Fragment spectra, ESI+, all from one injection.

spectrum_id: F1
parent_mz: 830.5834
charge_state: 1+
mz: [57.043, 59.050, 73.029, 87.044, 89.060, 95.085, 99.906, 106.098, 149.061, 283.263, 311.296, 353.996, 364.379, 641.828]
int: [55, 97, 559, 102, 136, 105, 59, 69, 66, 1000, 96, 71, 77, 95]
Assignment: Low-mass fragments fit 95.085 C7H11+, 89.060 C4H9O2+, 87.044 C4H7O2+, 73.029 C3H5O2+, 59.050 C3H7O+. tR 505 s.

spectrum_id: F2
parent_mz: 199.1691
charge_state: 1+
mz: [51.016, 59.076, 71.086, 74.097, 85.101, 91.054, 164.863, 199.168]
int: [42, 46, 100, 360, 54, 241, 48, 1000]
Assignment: Ion formula probably C12H23O2+. tR 541 s.

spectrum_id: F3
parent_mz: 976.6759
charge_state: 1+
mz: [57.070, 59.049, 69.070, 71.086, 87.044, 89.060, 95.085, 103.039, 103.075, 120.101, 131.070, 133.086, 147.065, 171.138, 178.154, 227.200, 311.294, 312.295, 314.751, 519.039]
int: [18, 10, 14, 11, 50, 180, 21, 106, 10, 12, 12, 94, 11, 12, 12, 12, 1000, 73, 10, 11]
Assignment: Low-mass fragments fit 103.039 C4H7O3+, 89.060 C4H9O2+. Commonly read as 89.060 (polyethylene glycol unit), though other structures fit. tR 514 s.

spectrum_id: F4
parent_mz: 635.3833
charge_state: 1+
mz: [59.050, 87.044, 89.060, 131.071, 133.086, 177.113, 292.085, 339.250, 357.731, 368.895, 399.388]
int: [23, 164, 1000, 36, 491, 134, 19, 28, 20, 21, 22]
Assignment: [M+H]+ of C28H58O15; probably HO-PEG14-OH, OCCOCCOCCOCCOCCOCCOCCOCCOCCOCCOCCOCCOCCOCCO or a near isomer. tR 516 s.
Peak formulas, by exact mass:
  m/z 177.113 C8H17O4+
  m/z 89.060 C4H9O2+
  m/z 87.044 C4H7O2+
Structure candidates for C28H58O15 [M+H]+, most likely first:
  41% HO-PEG14-OH, OCCOCCOCCOCCOCCOCCOCCOCCOCCOCCOCCOCCOCCOCCO
  59% something else

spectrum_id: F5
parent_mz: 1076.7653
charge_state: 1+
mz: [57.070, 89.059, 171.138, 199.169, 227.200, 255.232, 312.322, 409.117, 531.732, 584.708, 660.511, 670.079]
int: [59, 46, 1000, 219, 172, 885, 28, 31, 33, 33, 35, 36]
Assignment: Low-mass fragments fit 171.138 C10H19O2+, 57.070 C4H9+. tR 539 s.

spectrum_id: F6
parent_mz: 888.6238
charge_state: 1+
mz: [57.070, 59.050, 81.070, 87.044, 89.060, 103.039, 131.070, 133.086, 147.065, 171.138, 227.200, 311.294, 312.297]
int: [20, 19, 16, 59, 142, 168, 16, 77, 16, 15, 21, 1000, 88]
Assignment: Tentatively CCCCCCCCCCCCCCCCCC(=O)OCCOCCOCCOCCOCCOCCOCCOCCOCCOCCOCCOCCOCC(=O)O or a related isomer (C44H86O16, [M+NH4]+). tR 516 s.
Peak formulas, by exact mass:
  m/z 311.294 C20H39O2+
  m/z 103.039 C4H7O3+
  m/z 89.060 C4H9O2+
  m/z 87.044 C4H7O2+
Structure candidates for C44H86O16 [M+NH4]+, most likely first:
  68% CCCCCCCCCCCCCCCCCC(=O)OCCOCCOCCOCCOCCOCCOCCOCCOCCOCCOCCOCCOCC(=O)O
  32% something else

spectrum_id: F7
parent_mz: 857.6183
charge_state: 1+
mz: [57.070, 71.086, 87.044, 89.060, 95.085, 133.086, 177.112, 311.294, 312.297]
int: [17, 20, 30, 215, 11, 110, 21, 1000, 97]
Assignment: Ion formula probably C44H89O15+. tR 519 s.
Peak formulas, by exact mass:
  m/z 311.294 C20H39O2+
  m/z 89.060 C4H9O2+

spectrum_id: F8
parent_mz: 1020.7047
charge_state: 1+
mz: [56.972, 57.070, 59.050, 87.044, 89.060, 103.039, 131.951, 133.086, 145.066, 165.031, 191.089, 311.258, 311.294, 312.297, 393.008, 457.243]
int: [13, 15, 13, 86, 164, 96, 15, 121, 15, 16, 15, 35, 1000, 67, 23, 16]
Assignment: Low-mass fragments fit 103.039 C4H7O3+, 89.060 C4H9O2+, 87.044 C4H7O2+. Commonly read as 89.060 (polyethylene glycol unit), though other structures fit. tR 513 s.

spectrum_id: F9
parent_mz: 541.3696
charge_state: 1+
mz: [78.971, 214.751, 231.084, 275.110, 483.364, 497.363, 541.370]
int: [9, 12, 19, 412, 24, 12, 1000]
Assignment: [M+Na]+ of C28H54O8; probably CCCCCCCCCCCCCCCCCC(=O)OCCOCCOCCOCCOCC(=O)O or a near isomer. Class: Carboxylic acids and derivatives. tR 525 s.
Peak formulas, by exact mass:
  m/z 541.370 C28H54NaO8+ precursor
  m/z 483.364 C26H52NaO6+ (loss of C2H2O2)
  m/z 275.110 C10H20NaO7+
  m/z 231.084 C8H16NaO6+
Structure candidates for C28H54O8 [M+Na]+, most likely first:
  78% CCCCCCCCCCCCCCCCCC(=O)OCCOCCOCCOCCOCC(=O)O
  22% something else

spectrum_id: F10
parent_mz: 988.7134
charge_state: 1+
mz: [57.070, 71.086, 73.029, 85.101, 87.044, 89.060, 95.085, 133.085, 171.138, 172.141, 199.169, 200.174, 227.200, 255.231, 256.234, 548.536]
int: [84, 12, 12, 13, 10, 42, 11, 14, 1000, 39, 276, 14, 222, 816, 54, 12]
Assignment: Ion formula probably C50H102NO17+. tR 544 s.
Peak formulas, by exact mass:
  m/z 255.231 C16H31O2+
  m/z 227.200 C14H27O2+
  m/z 199.169 C12H23O2+
  m/z 171.138 C10H19O2+
  m/z 89.060 C4H9O2+
  m/z 57.070 C4H9+
Structure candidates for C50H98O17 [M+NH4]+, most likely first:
  17% CCCCCCCCCCCCCC(=O)OCCOCCOCCOCCOCCOCCOCCOCCOCCOCCOCCOCCOCCOCCOC(=O)CCCCCCC (in silico)
  83% something else

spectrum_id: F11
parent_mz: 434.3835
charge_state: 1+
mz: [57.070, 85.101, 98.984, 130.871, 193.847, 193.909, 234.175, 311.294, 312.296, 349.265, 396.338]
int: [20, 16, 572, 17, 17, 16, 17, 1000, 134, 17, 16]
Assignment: Ion formula C24H52NO5+; adduct and structure open. Much of the strong signal is not assigned to this ion. tR 534 s.

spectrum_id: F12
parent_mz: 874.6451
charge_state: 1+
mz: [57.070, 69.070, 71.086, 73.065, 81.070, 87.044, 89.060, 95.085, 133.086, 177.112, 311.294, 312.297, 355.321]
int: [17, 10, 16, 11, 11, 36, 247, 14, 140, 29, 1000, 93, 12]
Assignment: C44H92NO15+; most likely C44H88O15 as [M+NH4]+. No structure assigned. tR 519 s.
Peak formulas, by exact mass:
  m/z 311.294 C20H39O2+
  m/z 89.060 C4H9O2+
Structure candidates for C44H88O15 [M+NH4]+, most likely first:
  22% CCCCCCCCCCCCCCCCCC(=O)OCCOCCOCCOCCOCCOCCOCCOCCOCCOCCOCCOCCOCCO (in silico)
  78% something else

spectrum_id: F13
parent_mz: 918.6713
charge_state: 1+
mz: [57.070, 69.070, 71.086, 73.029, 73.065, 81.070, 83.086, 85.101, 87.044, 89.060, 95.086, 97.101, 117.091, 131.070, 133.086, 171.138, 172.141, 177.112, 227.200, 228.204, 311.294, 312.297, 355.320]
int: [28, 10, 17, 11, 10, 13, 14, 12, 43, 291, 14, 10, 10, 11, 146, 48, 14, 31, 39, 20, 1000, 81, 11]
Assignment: [M+NH4]+ of C46H92O16; probably CCCCCCCCCCCCCCCCCC(=O)OCCOCCOCCOCCOCCOCCOCCOCCOCCOCCOCCOCCOCCOCCO or a near isomer. tR 517 s.
Peak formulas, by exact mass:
  m/z 311.294 C20H39O2+
  m/z 171.138 C10H19O2+
  m/z 89.060 C4H9O2+
  m/z 87.044 C4H7O2+
Structure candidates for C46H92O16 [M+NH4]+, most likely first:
  70% CCCCCCCCCCCCCCCCCC(=O)OCCOCCOCCOCCOCCOCCOCCOCCOCCOCCOCCOCCOCCOCCO
  30% something else

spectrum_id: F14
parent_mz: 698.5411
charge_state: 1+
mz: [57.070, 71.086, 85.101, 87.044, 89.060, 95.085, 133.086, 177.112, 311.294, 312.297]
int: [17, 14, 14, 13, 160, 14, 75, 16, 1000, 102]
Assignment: [M+NH4]+ of C36H72O11; probably CCCCCCCCCCCCCCCCCC(=O)OCCOCCOCCOCCOCCOCCOCCOCCOCCO or a near isomer. Class: Fatty Acyls. tR 523 s.
Peak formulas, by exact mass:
  m/z 311.294 C20H39O2+
  m/z 89.060 C4H9O2+
Structure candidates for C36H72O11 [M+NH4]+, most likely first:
  74% CCCCCCCCCCCCCCCCCC(=O)OCCOCCOCCOCCOCCOCCOCCOCCOCCO
  26% something else

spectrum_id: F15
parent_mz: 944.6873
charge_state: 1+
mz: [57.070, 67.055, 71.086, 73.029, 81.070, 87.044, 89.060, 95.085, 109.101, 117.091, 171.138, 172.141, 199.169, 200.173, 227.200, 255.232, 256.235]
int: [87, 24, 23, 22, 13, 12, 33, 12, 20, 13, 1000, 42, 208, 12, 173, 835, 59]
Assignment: C48H98NO16+; most likely C48H94O16 as [M+NH4]+. No structure assigned. Class: Glycerolipids. tR 546 s.
Peak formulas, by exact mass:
  m/z 255.232 C16H31O2+
  m/z 227.200 C14H27O2+
  m/z 199.169 C12H23O2+
  m/z 171.138 C10H19O2+
  m/z 57.070 C4H9+
Structure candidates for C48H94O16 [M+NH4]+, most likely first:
  11% CCCCCCCCCCCCCC(=O)OCCOCCOCCOCCOCCOCCOCCOCCOCCOCCOCCOCCOCCOC(=O)CCCCCCC (in silico)
  10% CCCCCCCCCCCC(=O)OCCOCCOCCOCCOCCOCCOCCOCCOCCOCCOCCOCCOCCOC(=O)CCCCCCCCC (in silico)
  79% something else

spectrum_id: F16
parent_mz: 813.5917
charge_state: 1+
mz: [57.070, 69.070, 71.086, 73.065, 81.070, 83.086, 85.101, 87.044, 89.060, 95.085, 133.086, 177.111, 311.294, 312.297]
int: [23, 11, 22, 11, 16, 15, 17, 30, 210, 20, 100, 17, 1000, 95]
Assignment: Tentatively CCCCCCCCCCCCCCCCCC(=O)OCCOCCOCCOCCOCCOCCOCCOCCOCCOCCOCCOCCO or a related isomer (C42H84O14, [M+H]+). tR 520 s.
Peak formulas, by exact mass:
  m/z 311.294 C20H39O2+
  m/z 89.060 C4H9O2+
Structure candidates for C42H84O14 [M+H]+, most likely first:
  67% CCCCCCCCCCCCCCCCCC(=O)OCCOCCOCCOCCOCCOCCOCCOCCOCCOCCOCCOCCO
  33% something else

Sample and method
Sample origin: Homo sapiens
Mass spectrometer: Q Exactive
Sample metadata: time: visit 2; extract: ethanol-water (9:1); method: C18 reverse phase, positive mode, Q Exactive; treatment: baseline (normal sleep); material: stool
Dataset: ONR Primary - Stool
MassIVE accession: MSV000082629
